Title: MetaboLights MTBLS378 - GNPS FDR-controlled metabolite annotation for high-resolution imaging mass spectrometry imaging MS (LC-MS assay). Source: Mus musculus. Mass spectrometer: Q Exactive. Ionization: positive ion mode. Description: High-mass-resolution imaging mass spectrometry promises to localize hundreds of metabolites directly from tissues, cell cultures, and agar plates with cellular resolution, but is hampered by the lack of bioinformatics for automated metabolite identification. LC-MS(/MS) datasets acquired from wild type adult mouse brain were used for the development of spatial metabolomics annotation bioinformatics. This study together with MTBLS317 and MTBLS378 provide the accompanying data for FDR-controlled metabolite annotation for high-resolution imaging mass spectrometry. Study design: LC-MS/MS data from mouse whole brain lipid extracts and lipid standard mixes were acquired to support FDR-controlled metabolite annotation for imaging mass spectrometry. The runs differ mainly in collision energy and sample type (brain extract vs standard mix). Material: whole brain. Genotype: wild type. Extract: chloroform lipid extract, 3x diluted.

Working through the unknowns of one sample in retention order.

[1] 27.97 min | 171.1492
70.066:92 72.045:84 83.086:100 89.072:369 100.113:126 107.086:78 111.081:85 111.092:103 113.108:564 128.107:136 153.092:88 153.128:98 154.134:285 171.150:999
Ion C9H19N2O+, likely [M+H]+ of C9H18N2O; structure open. (p = 0.84).
Assigned peaks: 70.066: C4H8N+ | 72.045: C3H6NO+ (C6H13N lost) | 83.086: C6H11+ (C3H8N2O lost) | 89.072: C3H9N2O+ (C6H10 lost) | 100.113: C6H14N+ (C3H5NO lost) | 107.086: C8H11+ (CH8N2O lost) | 111.081: C7H11O+ (C2H8N2 lost) | 111.092: C6H11N2+ (C3H8O lost) | 113.108: C6H13N2+ (C3H6O lost) | 128.107: C7H14NO+ (C2H5N lost) | 171.150: C9H19N2O+ (precursor)

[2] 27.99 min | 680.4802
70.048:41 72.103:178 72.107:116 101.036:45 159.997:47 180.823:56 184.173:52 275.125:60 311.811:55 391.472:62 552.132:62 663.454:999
Tentative composition C42H67NO4P+. Another ion of the same compound would help confirm this. (p = 0.59).
Assigned peaks: 663.454: C42H64O4P+ (NH3 lost)

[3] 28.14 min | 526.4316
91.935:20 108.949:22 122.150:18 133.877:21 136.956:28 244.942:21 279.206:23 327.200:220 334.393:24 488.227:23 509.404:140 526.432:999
Ion C27H60NO8+, likely [M+NH4]+ of C27H56O8; structure open. Likely class: Organooxygen compounds. This scan alone may not settle the call. (p = 0.86).
Assigned peaks: 327.200: C14H31O8+ | 509.404: C27H57O8+ (NH3 lost) | 526.432: C27H60NO8+ (precursor)

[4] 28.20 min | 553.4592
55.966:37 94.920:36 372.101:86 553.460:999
Ion formula C35H62NaO3+; adduct and structure open. Another ion of the same compound would help confirm this.

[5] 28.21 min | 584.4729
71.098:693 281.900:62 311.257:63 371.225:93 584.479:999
Tentative composition C30H66NO9+. This scan alone may not settle the call.

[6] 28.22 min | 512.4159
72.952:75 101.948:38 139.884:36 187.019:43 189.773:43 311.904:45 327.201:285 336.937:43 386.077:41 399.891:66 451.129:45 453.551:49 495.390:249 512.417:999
Ion formula C26H58NO8+; adduct and structure open. This scan alone may not settle the call.

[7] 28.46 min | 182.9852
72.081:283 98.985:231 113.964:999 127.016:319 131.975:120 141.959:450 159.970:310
Likely inorganic or metal-containing ion. (p = 0.80)

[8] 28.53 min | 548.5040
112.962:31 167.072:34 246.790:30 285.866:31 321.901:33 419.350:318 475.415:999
[M+NH4]+ of C35H62O3; probably Irganox 1076, CCCCCCCCCCCCCCCCCCOC(=O)CCc1cc(C(C)(C)C)c(O)c(C(C)(C)C)c1 or a near isomer. (p = 0.73).
Structure candidates for C35H62O3 [M+NH4]+, most likely first: 0.73 Irganox 1076, CCCCCCCCCCCCCCCCCCOC(=O)CCc1cc(C(C)(C)C)c(O)c(C(C)(C)C)c1 | 0.03 octadecyl 3-(2,3-ditert-butyl-4-hydroxyphenyl)propanoate, CCCCCCCCCCCCCCCCCCOC(=O)CCc1ccc(O)c(C(C)(C)C)c1C(C)(C)C | 0.24 not listed
Assigned peaks: 419.350: C27H47O3+ | 475.415: C31H55O3+ (C4H11N lost)

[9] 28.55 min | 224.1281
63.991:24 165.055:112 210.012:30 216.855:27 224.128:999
Tentative composition C12H18NO3+. (p = 0.79).
Assigned peaks: 165.055: C9H9O3+ (C3H9N lost) | 224.128: C12H18NO3+ (precursor)

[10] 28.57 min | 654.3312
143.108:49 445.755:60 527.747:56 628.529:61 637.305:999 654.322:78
Ion C33H54NO8P2+, likely [M+NH4]+ of C33H50O8P2; structure open. This scan alone may not settle the call. (p = 0.74).
Structure candidates for C33H50O8P2 [M+NH4]+, most likely first: 0.32 CC(C)(C)c1ccc(OP2(=O)OCC3(CO2)COP(=O)(Oc2ccc(C(C)(C)C)cc2C(C)(C)C)OC3)c(C(C)(C)C)c1 | 0.04 CC(C)(C)c1cccc(C(C)(C)C)c1OP1(=O)OCC2(CO1)COP(=O)(Oc1c(C(C)(C)C)cccc1C(C)(C)C)OC2 (in silico) | 0.64 not listed
Assigned peaks: 143.108: C8H15O2+ | 637.305: C33H51O8P2+ (NH3 lost)

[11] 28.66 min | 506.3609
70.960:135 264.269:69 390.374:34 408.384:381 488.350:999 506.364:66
Ion C26H53NO6P+, likely [M+H]+ of C26H52NO6P; structure open. Likely class: Sphingolipids. (p = 0.84).
Assigned peaks: 264.269: C18H34N+ | 408.384: C26H50NO2+ (H3PO4 lost) | 488.350: C26H51NO5P+ (H2O lost) | 506.364: C26H53NO6P+ (precursor)

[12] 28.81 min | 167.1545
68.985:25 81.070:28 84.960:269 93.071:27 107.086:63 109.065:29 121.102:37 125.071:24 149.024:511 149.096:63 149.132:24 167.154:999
Tentative composition C10H19N2+. The call may need more than this one scan.

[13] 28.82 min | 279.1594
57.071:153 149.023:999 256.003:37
Tentatively Dibutyl phthalate, CCCCOC(=O)c1ccccc1C(=O)OCCCC or a related isomer (C16H22O4, [M+H]+). Likely class: Benzene and substituted derivatives. (p = 0.53).
Structure candidates for C16H22O4 [M+H]+, most likely first: 0.53 Dibutyl phthalate, CCCCOC(=O)c1ccccc1C(=O)OCCCC | 0.12 Diisobutyl phthalate, CC(C)COC(=O)c1ccccc1C(=O)OCC(C)C | 0.05 MEHP, CCCCC(CC)COC(=O)c1ccccc1C(=O)O | 0.30 not listed
Assigned peaks: 57.071: C4H9+ | 149.023: C8H5O3+

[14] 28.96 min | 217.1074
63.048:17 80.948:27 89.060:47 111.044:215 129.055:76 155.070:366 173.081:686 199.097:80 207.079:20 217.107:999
Tentatively Lactone G (AA-DEG), O=C1CCCCC(=O)OCCOCCO1 (C10H16O5, [M+H]+). This scan alone may not settle the call. (p = 0.58).
Structure candidates for C10H16O5 [M+H]+, most likely first: 0.58 Lactone G (AA-DEG), O=C1CCCCC(=O)OCCOCCO1 | 0.42 not listed
Assigned peaks: 89.060: C4H9O2+ | 111.044: C6H7O2+ | 129.055: C6H9O3+ (C4H8O2 lost) | 155.070: C8H11O3+ (C2H6O2 lost) | 173.081: C8H13O4+ (C2H4O lost) | 199.097: C10H15O4+ (H2O lost) | 217.107: C10H17O5+ (precursor)

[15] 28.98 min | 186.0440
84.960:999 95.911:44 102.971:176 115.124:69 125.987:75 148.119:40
Reads as calcium adduct ion (CaC6H12NO3+). (p = 0.54)
